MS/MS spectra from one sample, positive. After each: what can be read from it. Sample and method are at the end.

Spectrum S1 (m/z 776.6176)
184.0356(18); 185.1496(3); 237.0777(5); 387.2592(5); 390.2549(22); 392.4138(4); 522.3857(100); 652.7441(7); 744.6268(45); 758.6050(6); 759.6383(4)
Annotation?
Best ion formula, uncertain: C43H87NO8P+. This scan alone may not settle the call. Retention 20.8 min.

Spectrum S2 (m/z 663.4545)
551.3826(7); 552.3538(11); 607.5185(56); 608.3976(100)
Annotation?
Ion formula C42H64O4P+; adduct and structure open. This scan alone may not settle the call. Retention 20.9 min.

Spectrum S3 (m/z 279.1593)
149.0238(100) C8H5O3+ (C8H18O lost); 279.1580(14) precursor
What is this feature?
Likely formula C16H22O4 ([M+H]+, ion C16H23O4+). Likely class: Benzene and substituted derivatives. Retention 20.9 min.
Structure candidates for C16H22O4 [M+H]+, most likely first: Dibutyl phthalate, CCCCOC(=O)c1ccccc1C(=O)OCCCC, p=30%; Octyl hydrogen phthalate, CCCCCCCCOC(=O)c1ccccc1C(=O)O, p=7%; Diisobutyl phthalate, CC(C)COC(=O)c1ccccc1C(=O)OCC(C)C, p=6%; not listed, p=57%

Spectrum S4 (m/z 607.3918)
439.2047(24) C26H32O4P+ (C12H24 lost); 495.2673(100) C30H40O4P+ (C8H16 lost); 551.3298(25) C34H48O4P+ (C4H8 lost)
Which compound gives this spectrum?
Likely formula C38H55O4P ([M+H]+, ion C38H56O4P+). Likely class: Organic phosphoric acids and derivatives. Retention 20.9 min.
Structure candidates for C38H55O4P [M+H]+, most likely first: CC(C)(C)c1ccc(OP(=O)(Oc2ccc(C(C)(C)C)cc2C(C)(C)C)Oc2ccc(C(C)(C)C)cc2C(C)(C)C)cc1 (in silico), p=16%; (2-tert-butylphenyl) bis(2,4-ditert-butylphenyl) phosphate, CC(C)(C)c1ccc(OP(=O)(Oc2ccccc2C(C)(C)C)Oc2ccc(C(C)(C)C)cc2C(C)(C)C)c(C(C)(C)C)c1, p=4%; not listed, p=80%

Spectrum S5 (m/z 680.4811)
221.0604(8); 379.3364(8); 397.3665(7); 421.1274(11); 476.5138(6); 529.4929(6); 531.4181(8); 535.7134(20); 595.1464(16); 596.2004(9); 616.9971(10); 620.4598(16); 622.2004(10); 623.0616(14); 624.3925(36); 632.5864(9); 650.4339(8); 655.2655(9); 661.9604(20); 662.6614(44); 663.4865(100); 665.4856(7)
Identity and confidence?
Best ion formula, uncertain: C42H67NO4P+. Another ion of the same compound would help confirm this. Retention 20.9 min.

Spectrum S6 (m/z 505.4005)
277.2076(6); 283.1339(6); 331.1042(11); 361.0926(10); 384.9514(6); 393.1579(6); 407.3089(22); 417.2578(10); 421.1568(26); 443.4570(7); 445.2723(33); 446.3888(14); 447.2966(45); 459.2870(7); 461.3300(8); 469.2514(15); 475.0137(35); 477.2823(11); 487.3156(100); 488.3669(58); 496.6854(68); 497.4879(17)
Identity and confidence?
Best ion formula, uncertain: C30H53N2O4+. This scan alone may not settle the call. Retention 21.2 min.

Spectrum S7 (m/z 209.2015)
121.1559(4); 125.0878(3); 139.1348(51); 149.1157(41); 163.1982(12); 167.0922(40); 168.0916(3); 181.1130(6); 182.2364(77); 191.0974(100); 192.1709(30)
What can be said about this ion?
Ion formula C13H25N2+; adduct and structure open. This scan alone may not settle the call. Retention 21.3 min.

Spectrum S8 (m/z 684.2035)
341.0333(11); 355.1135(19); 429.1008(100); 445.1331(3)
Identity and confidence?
Likely siloxane background ion. This scan alone may not settle the call. Retention 21.5 min.

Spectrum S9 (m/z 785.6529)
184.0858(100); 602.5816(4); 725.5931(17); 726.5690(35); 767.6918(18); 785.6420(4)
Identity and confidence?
Likely the lipid SM 40:2;O2 (C45H89N2O6P, [M+H]+). This scan alone may not settle the call. Retention 21.8 min.

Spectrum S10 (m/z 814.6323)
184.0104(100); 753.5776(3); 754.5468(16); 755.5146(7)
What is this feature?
Ion formula C46H89NO8P+; adduct and structure open. This scan alone may not settle the call. Retention 21.9 min.

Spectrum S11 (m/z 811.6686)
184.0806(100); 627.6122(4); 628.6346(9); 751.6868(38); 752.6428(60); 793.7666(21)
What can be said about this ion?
Best ion formula, uncertain: C47H92N2O6P+. This scan alone may not settle the call. Retention 22.0 min.

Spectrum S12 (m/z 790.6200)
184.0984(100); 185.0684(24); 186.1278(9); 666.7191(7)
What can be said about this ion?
Best ion formula, uncertain: C47H84NO8+. This scan alone may not settle the call. Retention 22.0 min.

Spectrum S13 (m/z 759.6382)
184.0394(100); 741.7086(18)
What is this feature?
Best ion formula, uncertain: C43H88N2O6P+. This scan alone may not settle the call. Retention 22.0 min.

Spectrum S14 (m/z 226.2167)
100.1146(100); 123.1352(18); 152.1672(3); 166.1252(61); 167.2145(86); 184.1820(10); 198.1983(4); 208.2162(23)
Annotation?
Best ion formula, uncertain: C14H28NO+. This scan alone may not settle the call. Retention 22.2 min.

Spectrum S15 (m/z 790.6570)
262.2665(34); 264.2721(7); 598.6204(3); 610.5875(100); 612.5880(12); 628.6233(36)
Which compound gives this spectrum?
Best ion formula, uncertain: C48H88NO7+. This scan alone may not settle the call. Retention 22.4 min.

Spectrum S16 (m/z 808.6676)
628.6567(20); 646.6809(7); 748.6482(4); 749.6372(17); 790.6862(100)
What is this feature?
Ion formula C48H90NO8+; adduct and structure open. This scan alone may not settle the call. Much of the strong signal is not assigned to this ion. Retention 22.4 min.

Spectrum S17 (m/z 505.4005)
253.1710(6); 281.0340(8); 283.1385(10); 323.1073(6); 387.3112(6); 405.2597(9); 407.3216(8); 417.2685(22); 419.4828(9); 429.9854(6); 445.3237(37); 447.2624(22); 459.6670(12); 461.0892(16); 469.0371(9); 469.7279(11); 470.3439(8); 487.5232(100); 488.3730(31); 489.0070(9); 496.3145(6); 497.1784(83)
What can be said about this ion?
Best ion formula, uncertain: C30H53N2O4+. This scan alone may not settle the call. Retention 22.4 min.

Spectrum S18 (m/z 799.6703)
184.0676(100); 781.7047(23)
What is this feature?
Best ion formula, uncertain: C46H92N2O6P+. This scan alone may not settle the call. Retention 22.5 min.

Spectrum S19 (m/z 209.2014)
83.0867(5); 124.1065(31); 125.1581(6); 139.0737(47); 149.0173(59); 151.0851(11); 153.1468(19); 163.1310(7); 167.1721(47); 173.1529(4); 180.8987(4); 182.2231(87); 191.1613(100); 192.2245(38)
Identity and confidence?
Ion formula C13H25N2+; adduct and structure open. This scan alone may not settle the call. Retention 22.5 min.

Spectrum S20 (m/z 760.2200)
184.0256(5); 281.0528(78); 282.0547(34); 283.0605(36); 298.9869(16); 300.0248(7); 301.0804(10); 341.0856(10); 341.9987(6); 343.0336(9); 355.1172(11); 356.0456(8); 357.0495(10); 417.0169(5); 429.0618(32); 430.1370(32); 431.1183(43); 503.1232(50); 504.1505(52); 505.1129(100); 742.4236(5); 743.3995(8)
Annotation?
Likely siloxane background ion. This scan alone may not settle the call. Retention 22.6 min.

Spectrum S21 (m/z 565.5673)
281.2965(24) C18H37N2+; 282.2802(100) C18H36NO+; 283.2833(11); 299.3071(35) C18H39N2O+; 300.3104(4); 309.3279(23) C20H41N2+; 310.3113(99) C20H40NO+; 311.3148(12); 327.3383(34) C20H43N2O+; 328.3418(4)
Best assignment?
[M+H]+ of C36H72N2O2; probably N-[2-(hexadecanoylamino)ethyl]octadecanamide, CCCCCCCCCCCCCCCCCC(=O)NCCNC(=O)CCCCCCCCCCCCCCC or a near isomer. Likely class: Fatty Acyls. Retention 22.6 min.
Structure candidates for C36H72N2O2 [M+H]+, most likely first: N-[2-(hexadecanoylamino)ethyl]octadecanamide, CCCCCCCCCCCCCCCCCC(=O)NCCNC(=O)CCCCCCCCCCCCCCC, p=73%; not listed, p=27%

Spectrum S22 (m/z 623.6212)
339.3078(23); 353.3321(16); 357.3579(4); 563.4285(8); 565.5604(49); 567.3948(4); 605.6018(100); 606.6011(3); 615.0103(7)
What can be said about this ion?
Likely inorganic or metal-containing ion. Retention 22.7 min.

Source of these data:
Acquired on: LTQ Velos ETD
Run details: method: LC-MS/MS lipidomics, positive mode; run type: pooled QC
Title: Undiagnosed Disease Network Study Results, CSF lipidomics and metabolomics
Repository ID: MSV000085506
